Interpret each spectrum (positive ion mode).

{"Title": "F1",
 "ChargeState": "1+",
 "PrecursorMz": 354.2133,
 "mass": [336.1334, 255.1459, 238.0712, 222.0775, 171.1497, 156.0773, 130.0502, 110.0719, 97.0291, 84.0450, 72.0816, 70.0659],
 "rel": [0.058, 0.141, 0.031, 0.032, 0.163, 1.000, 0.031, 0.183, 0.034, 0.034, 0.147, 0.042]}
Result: [M+H]+ of C16H27N5O4; a weak lead is CC(C)C(N)C(=O)NC(C(=O)NC(Cc1cnc[nH]1)C(=O)O)C(C)C or something close to it. Class: Polypeptides. Observed at 153 s.
Ranked candidates for C16H27N5O4 [M+H]+: CC(C)C(N)C(=O)NC(C(=O)NC(Cc1cnc[nH]1)C(=O)O)C(C)C (0.25); none of these (0.75)
Assigned peaks: 255.1459 C11H19N4O3+ loss of C5H9NO; 171.1497 C9H19N2O+; 156.0773 C6H10N3O2+; 110.0719 C5H8N3+; 72.0816 C4H10N+; 70.0659 C4H8N+

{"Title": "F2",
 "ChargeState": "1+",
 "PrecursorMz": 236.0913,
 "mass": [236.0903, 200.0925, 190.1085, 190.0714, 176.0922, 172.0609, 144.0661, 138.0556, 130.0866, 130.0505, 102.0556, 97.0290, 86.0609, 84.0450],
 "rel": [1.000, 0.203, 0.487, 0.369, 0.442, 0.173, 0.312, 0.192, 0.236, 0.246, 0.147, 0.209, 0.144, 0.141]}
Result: Low-mass fragments fit 144.0661 C6H10NO3+, 138.0556 C7H8NO2+, 130.0866 C6H12NO2+, 130.0505 C5H8NO3+, 102.0556 C4H8NO2+, 97.0290 C5H5O2+, 86.0609 C4H8NO+, 84.0450 C4H6NO+. Observed at 153 s.

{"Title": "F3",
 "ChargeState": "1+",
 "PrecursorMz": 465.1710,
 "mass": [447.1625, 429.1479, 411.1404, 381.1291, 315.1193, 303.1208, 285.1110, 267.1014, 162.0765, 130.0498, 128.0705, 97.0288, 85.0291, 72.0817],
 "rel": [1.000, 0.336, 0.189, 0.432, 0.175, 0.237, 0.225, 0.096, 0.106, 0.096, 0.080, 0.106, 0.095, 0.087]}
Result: Losses from the precursor: H2O to 447.1625, 3 H2O to 411.1404, C6H10O5 to 303.1208. Low-mass fragments fit 130.0498 C5H8NO3+, 97.0288 C5H5O2+, 85.0291 C4H5O2+, 72.0817 C4H10N+. Observed at 154 s.

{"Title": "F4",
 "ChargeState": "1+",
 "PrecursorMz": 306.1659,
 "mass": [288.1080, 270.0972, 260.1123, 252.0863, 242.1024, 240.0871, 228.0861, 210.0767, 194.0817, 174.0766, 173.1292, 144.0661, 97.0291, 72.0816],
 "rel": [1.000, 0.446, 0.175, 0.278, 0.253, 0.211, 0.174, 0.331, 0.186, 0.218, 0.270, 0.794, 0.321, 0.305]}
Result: Ion formula C12H24N3O6+; adduct and structure open. Another ion of the same compound would help confirm this. Observed at 152 s.
Assigned peaks: 210.0767 C10H12NO4+ loss of C2H12N2O2; 194.0817 C10H12NO3+; 174.0766 C7H12NO4+; 173.1292 C8H17N2O2+; 144.0661 C6H10NO3+; 97.0291 C5H5O2+; 72.0816 C4H10N+

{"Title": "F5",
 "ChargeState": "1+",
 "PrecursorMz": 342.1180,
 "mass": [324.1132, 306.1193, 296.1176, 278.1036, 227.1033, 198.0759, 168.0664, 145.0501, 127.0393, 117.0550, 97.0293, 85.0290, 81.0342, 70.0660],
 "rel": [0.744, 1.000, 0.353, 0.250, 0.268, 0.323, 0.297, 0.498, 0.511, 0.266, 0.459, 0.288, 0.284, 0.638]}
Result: Losses from the precursor: CH2O2 + H2O to 278.1036. Low-mass fragments fit 168.0664 C8H10NO3+, 127.0393 C6H7O3+, 117.0550 C5H9O3+, 97.0293 C5H5O2+, 85.0290 C4H5O2+, 81.0342 C5H5O+, 70.0660 C4H8N+. Observed at 151 s.

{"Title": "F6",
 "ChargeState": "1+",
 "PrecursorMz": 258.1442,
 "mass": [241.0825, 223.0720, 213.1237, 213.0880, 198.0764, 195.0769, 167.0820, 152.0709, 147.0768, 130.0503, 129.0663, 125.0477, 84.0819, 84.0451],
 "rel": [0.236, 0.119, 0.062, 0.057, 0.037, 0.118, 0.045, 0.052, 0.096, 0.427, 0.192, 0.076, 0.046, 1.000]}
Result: Low-mass fragments fit 147.0768 C5H11N2O3+, 130.0503 C5H8NO3+, 129.0663 C5H9N2O2+, 84.0451 C4H6NO+. Observed at 152 s.

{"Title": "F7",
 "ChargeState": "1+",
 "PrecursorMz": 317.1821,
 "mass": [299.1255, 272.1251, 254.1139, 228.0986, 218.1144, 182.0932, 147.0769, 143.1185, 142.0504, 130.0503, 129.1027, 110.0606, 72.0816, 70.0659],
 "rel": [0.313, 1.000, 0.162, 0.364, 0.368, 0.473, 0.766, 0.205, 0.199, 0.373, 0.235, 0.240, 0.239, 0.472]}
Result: Tentative composition C13H25N4O5+. Observed at 154 s.
Assigned peaks: 272.1251 C11H18N3O5+ loss of C2H7N; 254.1139 C11H16N3O4+ loss of C2H9NO; 228.0986 C9H14N3O4+ loss of C4H11NO; 218.1144 C8H16N3O4+ loss of C5H9NO; 182.0932 C8H12N3O2+; 147.0769 C5H11N2O3+; 143.1185 C7H15N2O+; 142.0504 C6H8NO3+; 130.0503 C5H8NO3+; 129.1027 C6H13N2O+; 110.0606 C6H8NO+; 72.0816 C4H10N+; 70.0659 C4H8N+

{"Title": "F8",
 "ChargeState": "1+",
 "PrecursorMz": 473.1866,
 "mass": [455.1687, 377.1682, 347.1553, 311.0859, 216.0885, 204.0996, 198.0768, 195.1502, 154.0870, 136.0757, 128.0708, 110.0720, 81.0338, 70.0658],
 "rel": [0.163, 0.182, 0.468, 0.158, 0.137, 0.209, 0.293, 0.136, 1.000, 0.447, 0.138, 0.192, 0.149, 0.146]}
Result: Low-mass fragments fit 154.0870 C8H12NO2+, 110.0720 C5H8N3+, 81.0338 C5H5O+, 70.0658 C4H8N+. Observed at 154 s.

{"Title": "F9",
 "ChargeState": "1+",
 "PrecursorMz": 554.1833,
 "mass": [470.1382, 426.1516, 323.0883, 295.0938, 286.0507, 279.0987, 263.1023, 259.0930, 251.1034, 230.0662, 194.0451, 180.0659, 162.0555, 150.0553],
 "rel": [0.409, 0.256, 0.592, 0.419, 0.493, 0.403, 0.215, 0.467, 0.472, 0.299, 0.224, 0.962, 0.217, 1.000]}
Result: Unknown. Observed at 154 s.

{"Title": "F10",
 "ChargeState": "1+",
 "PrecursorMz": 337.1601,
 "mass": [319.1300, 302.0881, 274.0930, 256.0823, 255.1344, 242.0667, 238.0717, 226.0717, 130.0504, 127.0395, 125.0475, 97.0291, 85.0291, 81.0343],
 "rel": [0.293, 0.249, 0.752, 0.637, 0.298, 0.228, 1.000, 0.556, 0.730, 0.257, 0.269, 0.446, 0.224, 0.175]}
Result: Low-mass fragments fit 130.0504 C5H8NO3+, 127.0395 C6H7O3+, 97.0291 C5H5O2+, 85.0291 C4H5O2+, 81.0343 C5H5O+. Observed at 153 s.

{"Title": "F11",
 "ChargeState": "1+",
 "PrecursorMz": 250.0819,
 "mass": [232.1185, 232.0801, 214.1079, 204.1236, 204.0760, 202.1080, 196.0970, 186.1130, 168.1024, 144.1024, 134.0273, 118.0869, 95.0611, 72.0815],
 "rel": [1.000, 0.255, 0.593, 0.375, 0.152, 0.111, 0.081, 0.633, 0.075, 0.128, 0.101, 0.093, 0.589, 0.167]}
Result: Low-mass fragments fit 118.0869 C5H12NO2+, 95.0611 C5H7N2+, 72.0815 C4H10N+. Observed at 152 s.

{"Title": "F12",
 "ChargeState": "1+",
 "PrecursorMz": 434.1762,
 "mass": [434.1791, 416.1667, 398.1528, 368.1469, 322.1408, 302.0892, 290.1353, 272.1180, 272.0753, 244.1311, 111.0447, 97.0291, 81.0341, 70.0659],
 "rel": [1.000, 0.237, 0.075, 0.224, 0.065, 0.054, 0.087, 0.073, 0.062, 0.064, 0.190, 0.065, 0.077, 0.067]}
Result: Tentative composition C17H28N3O10+. Observed at 151 s.
Assigned peaks: 434.1791 C17H28N3O10+ precursor; 416.1667 C17H26N3O9+ loss of H2O; 368.1469 C16H22N3O7+ loss of CH6O3; 322.1408 C15H20N3O5+; 302.0892 C12H16NO8+; 290.1353 C11H20N3O6+; 244.1311 C10H18N3O4+; 111.0447 C6H7O2+; 97.0291 C5H5O2+; 81.0341 C5H5O+; 70.0659 C4H8N+

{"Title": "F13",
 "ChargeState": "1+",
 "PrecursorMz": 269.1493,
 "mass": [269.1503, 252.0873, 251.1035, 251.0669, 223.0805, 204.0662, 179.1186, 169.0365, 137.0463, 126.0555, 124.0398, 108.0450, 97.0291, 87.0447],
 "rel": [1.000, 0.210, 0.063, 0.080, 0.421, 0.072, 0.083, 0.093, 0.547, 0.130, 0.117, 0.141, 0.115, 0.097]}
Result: Ion formula C13H21N2O4+; adduct and structure open. Another ion of the same compound would help confirm this. Observed at 153 s.

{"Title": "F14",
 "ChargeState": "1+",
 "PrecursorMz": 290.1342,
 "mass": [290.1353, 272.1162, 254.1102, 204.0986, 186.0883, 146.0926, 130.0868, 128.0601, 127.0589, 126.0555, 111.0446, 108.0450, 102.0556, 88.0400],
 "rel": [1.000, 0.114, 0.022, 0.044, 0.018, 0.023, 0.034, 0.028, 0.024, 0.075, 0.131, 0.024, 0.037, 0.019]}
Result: Tentative composition C11H20N3O6+. The call may need more than this one scan. Observed at 152 s.
Ranked candidates for C11H19N3O6 [M+H]+: CC(=O)NC(C)C(=O)NC(CO)C(=O)NC(C)C(=O)O (in silico) (0.14); none of these (0.86)
Assigned peaks: 290.1353 C11H20N3O6+ precursor; 204.0986 C7H14N3O4+ loss of C4H6O2; 186.0883 C7H12N3O3+; 146.0926 C5H12N3O2+; 130.0868 C6H12NO2+; 126.0555 C6H8NO2+; 111.0446 C6H7O2+; 108.0450 C6H6NO+; 102.0556 C4H8NO2+; 88.0400 C3H6NO2+

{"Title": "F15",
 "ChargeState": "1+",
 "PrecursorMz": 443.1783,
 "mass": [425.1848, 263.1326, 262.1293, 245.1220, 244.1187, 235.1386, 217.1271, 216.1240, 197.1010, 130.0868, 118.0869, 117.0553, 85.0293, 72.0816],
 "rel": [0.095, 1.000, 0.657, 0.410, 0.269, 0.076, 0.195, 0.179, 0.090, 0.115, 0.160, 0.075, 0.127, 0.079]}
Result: Low-mass fragments fit 130.0868 C6H12NO2+, 118.0869 C5H12NO2+, 117.0553 C5H9O3+, 85.0293 C4H5O2+, 72.0816 C4H10N+. Observed at 152 s.

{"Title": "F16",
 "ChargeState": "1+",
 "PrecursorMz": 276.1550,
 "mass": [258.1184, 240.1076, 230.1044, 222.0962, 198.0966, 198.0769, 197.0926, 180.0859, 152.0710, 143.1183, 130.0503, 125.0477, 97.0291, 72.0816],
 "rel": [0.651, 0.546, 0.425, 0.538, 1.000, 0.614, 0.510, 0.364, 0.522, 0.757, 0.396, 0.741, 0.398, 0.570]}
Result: Tentative composition C11H22N3O5+. Another ion of the same compound would help confirm this. Observed at 154 s.
Assigned peaks: 198.0769 C9H12NO4+ loss of C2H10N2O; 197.0926 C9H13N2O3+ loss of C2H9NO2; 152.0710 C8H10NO2+; 143.1183 C7H15N2O+; 130.0503 C5H8NO3+; 125.0477 C6H7NO2+•; 97.0291 C5H5O2+; 72.0816 C4H10N+

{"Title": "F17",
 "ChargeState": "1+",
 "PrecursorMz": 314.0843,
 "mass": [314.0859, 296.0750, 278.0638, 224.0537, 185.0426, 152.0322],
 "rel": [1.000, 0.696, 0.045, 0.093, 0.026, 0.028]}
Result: [M+Na]+ of C11H17NO8; a weak lead is N-Fructosyl pyroglutamate, O=C(O)C1CCC(=O)N1CC1(O)OC(CO)C(O)C1O or something close to it. Observed at 153 s.
Ranked candidates for C11H17NO8 [M+Na]+: N-Fructosyl pyroglutamate, O=C(O)C1CCC(=O)N1CC1(O)OC(CO)C(O)C1O (0.18); O=C(O)C1CCC(=O)N1CC1(O)OCC(O)C(O)C1O (0.09); none of these (0.73)
Assigned peaks: 314.0859 C11H17NNaO8+ precursor; 296.0750 C11H15NNaO7+ loss of H2O; 224.0537 C8H11NNaO5+ loss of C3H6O3; 152.0322 C5H7NNaO3+

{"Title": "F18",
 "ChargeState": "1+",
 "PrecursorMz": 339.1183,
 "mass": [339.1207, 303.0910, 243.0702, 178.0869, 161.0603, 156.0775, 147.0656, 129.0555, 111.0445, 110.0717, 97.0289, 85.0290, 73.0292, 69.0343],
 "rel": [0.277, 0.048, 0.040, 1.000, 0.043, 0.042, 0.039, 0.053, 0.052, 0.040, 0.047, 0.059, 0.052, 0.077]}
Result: Candidate ion formulas, none certain: C15H19N2O7+ 0.50. If right, neutral C15H18N2O7, [M+H]+. If C15H19N2O7+: fragment formulas: 178.0869 C10H12NO2+, 161.0603 C10H9O2+, 129.0555 C6H9O3+, 111.0445 C6H7O2+, 97.0289 C5H5O2+, 85.0290 C4H5O2+, 73.0292 C3H5O2+, 69.0343 C4H5O+. Observed at 152 s.

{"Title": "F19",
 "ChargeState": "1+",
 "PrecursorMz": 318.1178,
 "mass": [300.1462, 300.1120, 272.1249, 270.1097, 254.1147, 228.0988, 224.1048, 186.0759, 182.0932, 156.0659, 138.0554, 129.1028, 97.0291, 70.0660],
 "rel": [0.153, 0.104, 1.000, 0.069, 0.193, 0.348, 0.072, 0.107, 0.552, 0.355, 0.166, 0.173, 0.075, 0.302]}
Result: Losses from the precursor: C5H8O4 to 186.0759, C6H10O5 to 156.0659, C6H12O6 to 138.0554. Low-mass fragments fit 156.0659 C7H10NO3+, 138.0554 C7H8NO2+, 129.1028 C6H13N2O+, 97.0291 C5H5O2+, 70.0660 C4H8N+. Observed at 151 s.

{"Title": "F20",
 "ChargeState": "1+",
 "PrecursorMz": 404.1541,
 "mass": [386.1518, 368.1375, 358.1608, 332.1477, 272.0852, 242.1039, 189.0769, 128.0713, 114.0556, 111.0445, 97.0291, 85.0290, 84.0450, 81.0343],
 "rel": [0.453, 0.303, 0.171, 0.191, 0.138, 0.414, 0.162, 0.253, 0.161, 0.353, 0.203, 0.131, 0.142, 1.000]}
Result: Tentative composition C17H26NO10+. Observed at 152 s.
Assigned peaks: 332.1477 C15H24O8+•; 242.1039 C11H16NO5+; 189.0769 C8H13O5+; 128.0713 C6H10NO2+; 114.0556 C5H8NO2+; 111.0445 C6H7O2+; 97.0291 C5H5O2+; 85.0290 C4H5O2+; 84.0450 C4H6NO+; 81.0343 C5H5O+

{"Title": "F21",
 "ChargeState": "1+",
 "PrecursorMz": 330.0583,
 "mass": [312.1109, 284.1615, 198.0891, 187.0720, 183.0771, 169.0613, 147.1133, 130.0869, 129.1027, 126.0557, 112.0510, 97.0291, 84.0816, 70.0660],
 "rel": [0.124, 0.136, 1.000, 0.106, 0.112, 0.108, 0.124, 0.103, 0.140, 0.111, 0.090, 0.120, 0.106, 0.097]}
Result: Low-mass fragments fit 169.0613 C7H9N2O3+, 130.0869 C6H12NO2+, 129.1027 C6H13N2O+, 126.0557 C6H8NO2+, 112.0510 C4H6N3O+, 97.0291 C5H5O2+, 84.0816 C5H10N+, 70.0660 C4H8N+. Observed at 153 s.

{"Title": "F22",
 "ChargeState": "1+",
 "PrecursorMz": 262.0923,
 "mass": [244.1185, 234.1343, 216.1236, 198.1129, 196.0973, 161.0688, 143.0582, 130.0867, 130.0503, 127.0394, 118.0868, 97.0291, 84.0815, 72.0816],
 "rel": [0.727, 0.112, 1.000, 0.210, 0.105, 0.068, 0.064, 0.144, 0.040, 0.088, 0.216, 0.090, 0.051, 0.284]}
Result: Tentative composition C10H16NO7+. Another ion of the same compound would help confirm this. Some main peaks are unassigned, so the spectrum may be mixed. Observed at 153 s.

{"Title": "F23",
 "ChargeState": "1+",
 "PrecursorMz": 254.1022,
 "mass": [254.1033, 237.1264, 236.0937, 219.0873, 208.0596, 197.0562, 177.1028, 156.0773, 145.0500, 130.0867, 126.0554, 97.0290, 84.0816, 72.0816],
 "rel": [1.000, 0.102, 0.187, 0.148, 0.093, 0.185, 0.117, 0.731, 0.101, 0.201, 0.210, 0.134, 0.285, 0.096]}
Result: Tentative composition C12H16NO5+. Observed at 153 s.

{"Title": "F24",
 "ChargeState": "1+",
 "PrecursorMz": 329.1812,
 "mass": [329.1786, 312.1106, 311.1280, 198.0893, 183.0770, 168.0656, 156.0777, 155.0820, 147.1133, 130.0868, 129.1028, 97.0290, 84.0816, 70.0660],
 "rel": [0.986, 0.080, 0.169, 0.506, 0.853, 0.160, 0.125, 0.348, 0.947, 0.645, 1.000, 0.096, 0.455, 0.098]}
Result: Candidate ion formulas, none certain: C14H25N4O5+ 0.70. If right, neutral C14H24N4O5, [M+H]+. If C14H25N4O5+: assigned ions: 183.0770 C8H11N2O3+, 168.0656 C8H10NO3+, 156.0777 C6H10N3O2+, 155.0820 C7H11N2O2+, 147.1133 C6H15N2O2+, 130.0868 C6H12NO2+, 129.1028 C6H13N2O+, 97.0290 C5H5O2+, 84.0816 C5H10N+, 70.0660 C4H8N+. Observed at 151 s.

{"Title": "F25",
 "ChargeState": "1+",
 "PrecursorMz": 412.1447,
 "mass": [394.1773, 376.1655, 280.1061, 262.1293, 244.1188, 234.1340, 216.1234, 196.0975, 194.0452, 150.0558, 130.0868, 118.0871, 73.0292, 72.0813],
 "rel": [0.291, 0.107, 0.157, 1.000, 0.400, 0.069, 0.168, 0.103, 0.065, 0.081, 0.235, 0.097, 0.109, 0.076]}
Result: Tentative composition C15H26NO12+. Observed at 154 s.
Assigned peaks: 262.1293 C11H20NO6+; 244.1188 C11H18NO5+; 234.1340 C10H20NO5+; 216.1234 C10H18NO4+; 196.0975 C10H14NO3+; 194.0452 C9H8NO4+; 150.0558 C8H8NO2+; 130.0868 C6H12NO2+; 118.0871 C5H12NO2+; 73.0292 C3H5O2+; 72.0813 C4H10N+

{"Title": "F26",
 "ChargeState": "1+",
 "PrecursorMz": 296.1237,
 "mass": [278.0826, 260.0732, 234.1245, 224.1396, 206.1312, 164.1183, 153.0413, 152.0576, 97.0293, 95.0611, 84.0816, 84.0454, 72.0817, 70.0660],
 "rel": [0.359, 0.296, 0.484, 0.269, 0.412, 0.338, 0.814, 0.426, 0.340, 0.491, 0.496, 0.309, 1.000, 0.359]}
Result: Low-mass fragments fit 97.0293 C5H5O2+, 95.0611 C5H7N2+, 84.0816 C5H10N+, 72.0817 C4H10N+, 70.0660 C4H8N+. Observed at 152 s.

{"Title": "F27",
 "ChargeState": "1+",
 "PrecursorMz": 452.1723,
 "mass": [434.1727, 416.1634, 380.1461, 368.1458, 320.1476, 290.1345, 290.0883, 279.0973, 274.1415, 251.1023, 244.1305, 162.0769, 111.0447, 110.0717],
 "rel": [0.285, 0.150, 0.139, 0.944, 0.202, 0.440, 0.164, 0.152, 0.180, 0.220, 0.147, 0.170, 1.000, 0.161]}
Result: Low-mass fragments fit 162.0769 C6H12NO4+, 111.0447 C6H7O2+, 110.0717 C5H8N3+. Observed at 153 s.

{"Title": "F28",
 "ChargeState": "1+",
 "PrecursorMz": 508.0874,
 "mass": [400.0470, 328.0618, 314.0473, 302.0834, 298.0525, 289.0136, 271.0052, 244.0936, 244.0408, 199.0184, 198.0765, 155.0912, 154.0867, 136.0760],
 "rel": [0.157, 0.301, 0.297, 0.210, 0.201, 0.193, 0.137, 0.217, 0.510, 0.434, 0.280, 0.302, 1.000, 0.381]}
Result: Low-mass fragments fit 154.0867 C8H12NO2+, 136.0760 C8H10NO+. Observed at 154 s.

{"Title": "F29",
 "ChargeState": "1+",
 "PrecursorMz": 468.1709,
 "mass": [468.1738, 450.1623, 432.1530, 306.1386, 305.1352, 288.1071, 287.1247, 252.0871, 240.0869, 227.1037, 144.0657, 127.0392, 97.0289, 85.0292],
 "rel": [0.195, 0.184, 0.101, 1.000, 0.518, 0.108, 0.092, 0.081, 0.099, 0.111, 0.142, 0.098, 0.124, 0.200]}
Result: Losses from the precursor: H2O to 450.1623, 2 H2O to 432.1530, C12H20O10 to 144.0657. Low-mass fragments fit 144.0657 C6H10NO3+, 127.0392 C6H7O3+, 97.0289 C5H5O2+, 85.0292 C4H5O2+. Observed at 152 s.

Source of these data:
Source given for the study: cereal vinegar sediment (food)
Mass spectrometer: Q Exactive HF-X
Study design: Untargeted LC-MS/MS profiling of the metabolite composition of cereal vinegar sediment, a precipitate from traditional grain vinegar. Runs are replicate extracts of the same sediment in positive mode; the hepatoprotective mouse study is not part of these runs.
Extract: 80% methanol
Method: positive mode, HSS T3, Q Exactive HF-X
Material: cereal vinegar sediment
Data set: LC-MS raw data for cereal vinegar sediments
Tags: cereal vinegar sediment, LC-MS
